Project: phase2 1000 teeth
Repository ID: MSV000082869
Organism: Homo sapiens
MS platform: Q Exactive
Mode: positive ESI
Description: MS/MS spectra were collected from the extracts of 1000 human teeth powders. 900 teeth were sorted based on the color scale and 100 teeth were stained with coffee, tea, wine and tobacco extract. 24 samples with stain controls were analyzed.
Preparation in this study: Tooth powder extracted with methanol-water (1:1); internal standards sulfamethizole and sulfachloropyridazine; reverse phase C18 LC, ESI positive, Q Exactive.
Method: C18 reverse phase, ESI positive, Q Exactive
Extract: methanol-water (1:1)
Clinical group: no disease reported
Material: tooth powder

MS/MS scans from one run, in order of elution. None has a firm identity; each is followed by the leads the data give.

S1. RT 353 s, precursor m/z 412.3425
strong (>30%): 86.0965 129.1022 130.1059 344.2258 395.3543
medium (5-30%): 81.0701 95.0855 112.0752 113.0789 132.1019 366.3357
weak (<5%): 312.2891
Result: Tentative composition C24H46NO4+. Some main peaks are unassigned, so the spectrum may be mixed.

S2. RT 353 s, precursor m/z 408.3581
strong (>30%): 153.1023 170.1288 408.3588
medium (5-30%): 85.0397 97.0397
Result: Formula candidates: C24H46N3O2+ (90% of fragment height). The first would be C24H45N3O2 as [M+H]+. If C24H46N3O2+: fragments: 170.1288 C8H16N3O+, 153.1023 C8H13N2O+, 97.0397 C4H5N2O+, 85.0397 C3H5N2O+.

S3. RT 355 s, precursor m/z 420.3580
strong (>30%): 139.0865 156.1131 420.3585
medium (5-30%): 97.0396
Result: Formula candidates: C25H46N3O2+ (96% of fragment height). The first would be C25H45N3O2 as [M+H]+. If C25H46N3O2+: main product ions: 156.1131 C7H14N3O+, 139.0865 C7H11N2O+, 97.0396 C4H5N2O+.

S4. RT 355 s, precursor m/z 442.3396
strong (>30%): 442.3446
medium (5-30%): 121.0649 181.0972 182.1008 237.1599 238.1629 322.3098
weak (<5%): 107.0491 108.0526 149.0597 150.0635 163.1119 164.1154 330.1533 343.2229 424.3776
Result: Fragments with one fitting formula: 163.1119 C11H15O+, 121.0649 C8H9O+, 107.0491 C7H7O+.

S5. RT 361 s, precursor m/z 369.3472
strong (>30%): 86.0965 [C5H12N+] 131.1180 [C6H15N2O+] 154.0775 163.1116 [C11H15O+]
medium (5-30%): 81.0699 [C6H9+] 95.0853 [C7H11+] 100.0758 [C5H10NO+] 109.1012 [C8H13+] 114.0914 [C6H12NO+] 119.0853 [C9H11+] 121.0646 [C8H9O+] 123.1167 [C9H15+] 137.9056 147.0803 [C10H11O+] 196.9348 214.9451 272.9660 274.9809 324.3270 [C21H42NO+ (loss of CH3NO)] 341.3526 [C21H45N2O+ (loss of CO)] 352.3573 369.3458 [precursor]
Result: Likely formula C22H44N2O2 ([M+H]+, ion C22H45N2O2+). Class: Carboxylic acids and derivatives.
Possible structures for C22H44N2O2 [M+H]+ (probability): N-[(2S)-1-amino-4-methyl-1-oxopentan-2-yl]hexadecanamide, CCCCCCCCCCCCCCCC(=O)NC(CC(C)C)C(N)=O: 49%; CCCCCCCCCCCC(=O)NC(CC(C)C)C(=O)NCCCC: 5%; other: 46%

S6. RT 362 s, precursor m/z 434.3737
strong (>30%): 153.1022 [C8H13N2O+] 170.1288 [C8H16N3O+] 434.3741 [precursor]
medium (5-30%): 85.0397 [C3H5N2O+] 97.0396 [C4H5N2O+]
Result: Tentative composition C26H48N3O2+.
Possible structures for C26H47N3O2 [M+H]+ (probability): CCCCCCCCC=CCCCCCCCC(=O)NCCN1CCN=C(C)CC1=O: 22%; other: 78%

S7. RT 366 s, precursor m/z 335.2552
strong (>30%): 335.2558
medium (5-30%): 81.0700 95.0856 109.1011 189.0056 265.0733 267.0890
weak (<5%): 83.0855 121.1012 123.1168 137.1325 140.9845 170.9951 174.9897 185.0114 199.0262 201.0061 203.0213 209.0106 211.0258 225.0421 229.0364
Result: The ion is C19H36NaO3+. This ion alone may not settle the call.

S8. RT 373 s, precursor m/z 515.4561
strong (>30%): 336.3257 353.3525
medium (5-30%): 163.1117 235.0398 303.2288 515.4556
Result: Formula candidates: C33H59N2O2+ (80% of fragment height). The first would be C33H58N2O2 as [M+H]+. If C33H59N2O2+: fragments: 353.3525 C22H45N2O+, 336.3257 C22H42NO+, 163.1117 C11H15O+.

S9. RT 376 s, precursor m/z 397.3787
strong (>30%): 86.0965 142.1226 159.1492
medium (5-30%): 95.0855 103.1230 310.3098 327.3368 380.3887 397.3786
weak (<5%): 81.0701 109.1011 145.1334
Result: Fragments with one fitting formula: 159.1492 C8H19N2O+, 142.1226 C8H16NO+, 103.1230 C5H15N2+, 95.0855 C7H11+, 86.0965 C5H12N+. Formula candidates: C24H49N2O2+ (84% of fragment height).

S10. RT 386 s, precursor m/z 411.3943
strong (>30%): 86.0965 [C5H12N+] 133.0648 [C9H9O+] 156.1384 [C9H18NO+] 173.1649 [C9H21N2O+] 210.2216 [C14H28N+] 310.3097 [C20H40NO+ (loss of C5H11NO)] 327.3367 [C20H43N2O+ (loss of C5H8O)] 411.3936 [precursor]
medium (5-30%): 81.0700 [C6H9+] 87.0999 95.0858 [C7H11+] 142.1228 [C8H16NO+] 159.1492 [C8H19N2O+] 211.2249 212.2276 265.1440 266.1369 297.1702 298.1644 309.3261 [C20H41N2+ (loss of C5H10O2)] 324.3271 [C21H42NO+ (loss of C4H9NO)] 341.3525 [C21H45N2O+ (loss of C4H6O)]
Result: Likely formula C25H50N2O2 ([M+H]+, ion C25H51N2O2+). This scan alone may not settle the call.
Possible structures for C25H50N2O2 [M+H]+ (probability): CCCCCCCCCCCCCCCCCC(=O)NCCCCCNC(C)=O (in silico): 17%; other: 83%

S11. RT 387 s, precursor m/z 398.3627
strong (>30%): 119.0855 [C9H11+] 264.2684 [C18H34N+ (loss of C6H14O3)]
medium (5-30%): 114.0914 [C6H12NO+] 120.0889 131.1179 252.2686 [C17H34N+ (loss of C7H14O3)] 282.2789 [C18H36NO+ (loss of C6H12O2)] 380.2619
Result: Tentatively the lipid Cer 24:1;O2 (C24H47NO3, [M+H]+).

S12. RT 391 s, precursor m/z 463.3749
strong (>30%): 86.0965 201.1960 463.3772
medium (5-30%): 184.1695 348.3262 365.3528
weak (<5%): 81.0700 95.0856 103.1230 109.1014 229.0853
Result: Fragments with one fitting formula: 103.1230 C5H15N2+, 95.0856 C7H11+, 86.0965 C5H12N+, 81.0700 C6H9+. Formula candidates: C25H47N6O2+ (100% of fragment height).

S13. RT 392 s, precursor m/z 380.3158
strong (>30%): 116.0706 [C5H10NO2+]
medium (5-30%): 320.3315 339.1628 362.3118 380.3161 [precursor]
weak (<5%): 191.0010
Result: Tentatively the lipid FA 18:2 amide of valine (C23H41NO3, [M+H]+).

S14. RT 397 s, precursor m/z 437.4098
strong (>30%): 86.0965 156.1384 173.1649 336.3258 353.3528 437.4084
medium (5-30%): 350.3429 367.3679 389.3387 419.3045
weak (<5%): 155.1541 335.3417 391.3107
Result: Formula candidates: C27H53N2O2+ (89% of fragment height). The first would be C27H52N2O2 as [M+H]+. If C27H53N2O2+: fragment formulas: 367.3679 C23H47N2O+, 353.3528 C22H45N2O+, 350.3429 C23H44NO+, 336.3258 C22H42NO+, 335.3417 C22H43N2+, 173.1649 C9H21N2O+, 156.1384 C9H18NO+, 155.1541 C9H19N2+, 86.0965 C5H12N+.

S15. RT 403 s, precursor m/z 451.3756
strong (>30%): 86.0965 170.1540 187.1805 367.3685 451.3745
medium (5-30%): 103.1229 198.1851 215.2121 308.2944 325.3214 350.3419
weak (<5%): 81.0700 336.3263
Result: Fragments with one fitting formula: 170.1540 C10H20NO+, 103.1229 C5H15N2+, 86.0965 C5H12N+.

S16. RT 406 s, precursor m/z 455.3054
strong (>30%): 427.3106 [C30H39N2+ (loss of CO)] 455.3051 [precursor]
medium (5-30%): 86.0981 130.0671 245.1072 [C17H13N2+] 258.1149 [C18H14N2+•] 259.1227 [C18H15N2+ (loss of C13H24O)]
weak (<5%): 156.0830 310.2528 [C22H32N+ (loss of C9H7NO)]
Result: Tentative composition C31H39N2O+.

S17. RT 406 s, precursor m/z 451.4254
strong (>30%): 170.1539 [C10H20NO+] 187.1805 [C10H23N2O+] 336.3258 [C22H42NO+ (loss of C6H13NO)] 353.3527 [C22H45N2O+ (loss of C6H10O)] 451.4255 [precursor]
medium (5-30%): 86.0965 [C5H12N+] 367.3684 [C23H47N2O+ (loss of C5H8O)]
weak (<5%): 335.3420 [C22H43N2+ (loss of C6H12O2)]
Result: Likely formula C28H54N2O2 ([M+H]+, ion C28H55N2O2+).

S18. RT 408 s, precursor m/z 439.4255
strong (>30%): 86.0965 [C5H12N+] 184.1696 [C11H22NO+] 201.1960 [C11H25N2O+] 341.3528 [C21H45N2O+ (loss of C6H10O)] 439.4256 [precursor]
medium (5-30%): 103.1230 [C5H15N2+] 175.0866 294.2791 [C19H36NO+ (loss of C8H19NO)] 324.3257 [C21H42NO+ (loss of C6H13NO)]
weak (<5%): 95.0855 [C7H11+]
Result: Likely formula C27H54N2O2 ([M+H]+, ion C27H55N2O2+).

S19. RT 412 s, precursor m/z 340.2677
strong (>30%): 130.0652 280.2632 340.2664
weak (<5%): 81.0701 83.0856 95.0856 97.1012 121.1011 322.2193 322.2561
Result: Formula candidates: C20H38NOS+ (91% of fragment height). The first would be C20H37NOS as [M+H]+. If C20H38NOS+: fragments: 322.2561 C20H36NS+, 280.2632 C18H34NO+, 121.1011 C9H13+, 97.1012 C7H13+, 95.0856 C7H11+, 83.0856 C6H11+, 81.0701 C6H9+.

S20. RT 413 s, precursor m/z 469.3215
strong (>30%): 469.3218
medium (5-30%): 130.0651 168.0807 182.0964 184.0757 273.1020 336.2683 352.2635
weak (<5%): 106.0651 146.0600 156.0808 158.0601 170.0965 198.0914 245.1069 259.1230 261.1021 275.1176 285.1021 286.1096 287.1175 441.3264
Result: Precursor loses CO to 441.3264. Fragments with one fitting formula: 170.0965 C12H12N+, 156.0808 C11H10N+, 130.0651 C9H8N+, 106.0651 C7H8N+. Formula candidates: C32H41N2O+ (100% of fragment height).

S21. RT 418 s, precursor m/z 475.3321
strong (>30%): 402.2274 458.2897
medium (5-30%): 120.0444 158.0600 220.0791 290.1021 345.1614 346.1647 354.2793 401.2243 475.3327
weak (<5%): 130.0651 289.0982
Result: Tentative composition C31H43N2O2+. This scan alone may not settle the call.

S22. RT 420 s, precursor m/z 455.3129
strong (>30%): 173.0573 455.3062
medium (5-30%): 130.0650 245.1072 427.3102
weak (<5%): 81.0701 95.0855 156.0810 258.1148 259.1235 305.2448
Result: Fragments with one fitting formula: 156.0810 C11H10N+, 130.0650 C9H8N+, 81.0701 C6H9+.
